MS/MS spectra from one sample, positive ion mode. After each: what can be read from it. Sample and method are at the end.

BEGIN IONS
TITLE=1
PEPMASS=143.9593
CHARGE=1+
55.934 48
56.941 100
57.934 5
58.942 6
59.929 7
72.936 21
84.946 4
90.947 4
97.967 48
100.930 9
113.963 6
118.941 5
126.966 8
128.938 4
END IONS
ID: Reads as inorganic or metal-containing ion. (p = 0.80). RT 15.9 min.

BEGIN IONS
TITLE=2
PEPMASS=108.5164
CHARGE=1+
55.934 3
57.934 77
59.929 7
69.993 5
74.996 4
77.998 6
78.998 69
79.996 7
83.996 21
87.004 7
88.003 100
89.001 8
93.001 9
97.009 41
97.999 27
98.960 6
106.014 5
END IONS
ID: Reads as inorganic or metal-containing ion. This scan alone may not settle the call. (p = 0.78). RT 14.7 min.

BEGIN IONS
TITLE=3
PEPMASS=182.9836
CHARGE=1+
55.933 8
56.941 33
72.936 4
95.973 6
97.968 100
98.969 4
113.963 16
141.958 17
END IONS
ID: Reads as inorganic or metal-containing ion. (p = 0.80). RT 15.3 min.

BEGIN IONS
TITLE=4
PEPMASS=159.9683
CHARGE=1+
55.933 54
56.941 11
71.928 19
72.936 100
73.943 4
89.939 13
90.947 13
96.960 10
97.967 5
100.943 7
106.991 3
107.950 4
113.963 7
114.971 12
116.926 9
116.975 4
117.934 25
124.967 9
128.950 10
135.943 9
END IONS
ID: Reads as inorganic or metal-containing ion. (p = 0.80). RT 15.4 min.

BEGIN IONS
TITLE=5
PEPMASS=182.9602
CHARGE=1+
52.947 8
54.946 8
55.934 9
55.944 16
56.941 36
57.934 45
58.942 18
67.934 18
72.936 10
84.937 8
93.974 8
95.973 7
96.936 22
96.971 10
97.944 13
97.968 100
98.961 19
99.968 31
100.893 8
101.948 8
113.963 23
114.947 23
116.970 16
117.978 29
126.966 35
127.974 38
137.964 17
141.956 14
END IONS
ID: Reads as inorganic or metal-containing ion. (p = 0.80). RT 14.8 min.

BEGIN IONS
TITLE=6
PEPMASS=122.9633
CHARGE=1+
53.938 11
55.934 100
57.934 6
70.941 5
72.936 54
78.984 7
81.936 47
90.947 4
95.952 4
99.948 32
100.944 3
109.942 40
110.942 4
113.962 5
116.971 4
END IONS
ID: Reads as inorganic or metal-containing ion. (p = 0.80). RT 15.3 min.

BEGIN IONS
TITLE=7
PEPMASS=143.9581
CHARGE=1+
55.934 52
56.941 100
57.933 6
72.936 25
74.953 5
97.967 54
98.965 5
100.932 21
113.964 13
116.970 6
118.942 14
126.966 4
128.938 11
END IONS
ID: Reads as inorganic or metal-containing ion. (p = 0.80). RT 15.7 min.

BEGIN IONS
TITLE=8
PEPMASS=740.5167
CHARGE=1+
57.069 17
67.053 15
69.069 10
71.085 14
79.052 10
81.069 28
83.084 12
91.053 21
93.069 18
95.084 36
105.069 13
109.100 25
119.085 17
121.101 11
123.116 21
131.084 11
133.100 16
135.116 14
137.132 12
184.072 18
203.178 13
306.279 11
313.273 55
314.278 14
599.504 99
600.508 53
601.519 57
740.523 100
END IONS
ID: Unassigned. RT 14.6 min.

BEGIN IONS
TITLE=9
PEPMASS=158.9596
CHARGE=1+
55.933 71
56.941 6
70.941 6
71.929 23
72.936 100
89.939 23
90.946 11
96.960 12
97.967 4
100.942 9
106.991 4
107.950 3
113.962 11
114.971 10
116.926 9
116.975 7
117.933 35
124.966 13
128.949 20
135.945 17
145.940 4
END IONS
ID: Reads as inorganic or metal-containing ion. (p = 0.80). RT 15.1 min.

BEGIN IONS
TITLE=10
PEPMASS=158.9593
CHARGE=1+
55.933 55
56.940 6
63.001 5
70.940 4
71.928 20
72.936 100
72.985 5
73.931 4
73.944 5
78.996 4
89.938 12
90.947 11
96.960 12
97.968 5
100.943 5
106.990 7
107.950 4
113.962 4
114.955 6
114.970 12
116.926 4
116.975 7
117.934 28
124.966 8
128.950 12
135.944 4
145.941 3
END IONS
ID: Reads as inorganic or metal-containing ion. (p = 0.80). RT 14.9 min.

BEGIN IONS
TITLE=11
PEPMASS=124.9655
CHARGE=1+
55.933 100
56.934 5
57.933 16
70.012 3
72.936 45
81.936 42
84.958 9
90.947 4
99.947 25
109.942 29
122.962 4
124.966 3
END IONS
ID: Reads as inorganic or metal-containing ion. (p = 0.80). RT 15.1 min.

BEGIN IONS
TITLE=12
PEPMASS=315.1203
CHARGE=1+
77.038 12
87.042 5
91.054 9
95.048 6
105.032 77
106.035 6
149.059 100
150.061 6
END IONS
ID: Likely Diethylene glycol dibenzoate, O=C(OCCOCCOC(=O)c1ccccc1)c1ccccc1 or a close isomer (C18H18O5, [M+H]+). (p = 0.87). RT 14.0 min.
Candidates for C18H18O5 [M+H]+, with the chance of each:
- Diethylene glycol dibenzoate, O=C(OCCOCCOC(=O)c1ccccc1)c1ccccc1 0.41
- something else 0.59
Annotated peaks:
- 149.059 C9H9O2+ (loss of C9H10O3)
- 105.032 C7H5O+
- 95.048 C6H7O+
- 91.054 C7H7+
- 77.038 C6H5+

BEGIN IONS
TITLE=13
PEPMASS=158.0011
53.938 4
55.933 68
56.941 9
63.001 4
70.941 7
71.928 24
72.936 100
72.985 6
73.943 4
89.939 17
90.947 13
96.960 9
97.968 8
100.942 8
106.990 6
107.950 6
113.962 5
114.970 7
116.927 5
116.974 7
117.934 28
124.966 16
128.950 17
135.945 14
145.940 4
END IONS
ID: Reads as inorganic or metal-containing ion. (p = 0.80). RT 15.5 min.

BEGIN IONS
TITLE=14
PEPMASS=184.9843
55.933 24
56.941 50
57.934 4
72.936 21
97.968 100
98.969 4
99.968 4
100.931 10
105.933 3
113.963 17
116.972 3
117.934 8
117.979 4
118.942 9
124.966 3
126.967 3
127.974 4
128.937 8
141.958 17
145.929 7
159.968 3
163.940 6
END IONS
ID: Reads as inorganic or metal-containing ion. (p = 0.80). RT 15.8 min.

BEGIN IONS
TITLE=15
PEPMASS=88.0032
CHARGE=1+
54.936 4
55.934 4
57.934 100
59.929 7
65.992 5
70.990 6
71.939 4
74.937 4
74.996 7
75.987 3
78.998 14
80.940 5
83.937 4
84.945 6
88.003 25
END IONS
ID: Reads as inorganic or metal-containing ion. (p = 0.80). RT 14.7 min.

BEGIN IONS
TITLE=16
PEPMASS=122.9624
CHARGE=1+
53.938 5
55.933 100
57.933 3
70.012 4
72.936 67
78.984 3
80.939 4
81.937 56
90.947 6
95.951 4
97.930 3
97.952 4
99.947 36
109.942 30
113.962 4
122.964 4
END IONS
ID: Reads as inorganic or metal-containing ion. (p = 0.80). RT 15.2 min.

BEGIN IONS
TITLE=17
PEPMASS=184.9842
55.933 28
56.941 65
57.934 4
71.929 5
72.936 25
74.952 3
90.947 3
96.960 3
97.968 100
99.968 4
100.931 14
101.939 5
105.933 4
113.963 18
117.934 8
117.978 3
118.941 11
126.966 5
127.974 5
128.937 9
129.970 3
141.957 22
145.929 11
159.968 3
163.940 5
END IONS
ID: Reads as inorganic or metal-containing ion. (p = 0.80). RT 15.8 min.

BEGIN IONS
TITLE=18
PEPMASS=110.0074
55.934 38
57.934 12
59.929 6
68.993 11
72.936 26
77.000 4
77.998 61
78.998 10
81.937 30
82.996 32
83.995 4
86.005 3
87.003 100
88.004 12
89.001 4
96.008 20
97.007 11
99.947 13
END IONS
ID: Reads as inorganic or metal-containing ion. This scan alone may not settle the call. (p = 0.61). RT 15.8 min.

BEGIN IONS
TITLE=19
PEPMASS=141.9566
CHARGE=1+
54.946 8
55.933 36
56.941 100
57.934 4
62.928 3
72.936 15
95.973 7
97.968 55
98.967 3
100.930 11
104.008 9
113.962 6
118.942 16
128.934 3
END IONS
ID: Reads as inorganic or metal-containing ion. (p = 0.80). RT 15.0 min.

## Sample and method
Organism or sample type: Mus musculus
Mass spectrometer: impact II
Method: reversed-phase C18, positive mode, Impact II QTOF
Material: erythrocytes
Title: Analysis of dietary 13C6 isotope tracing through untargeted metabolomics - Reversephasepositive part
Tags: Kidney
Repository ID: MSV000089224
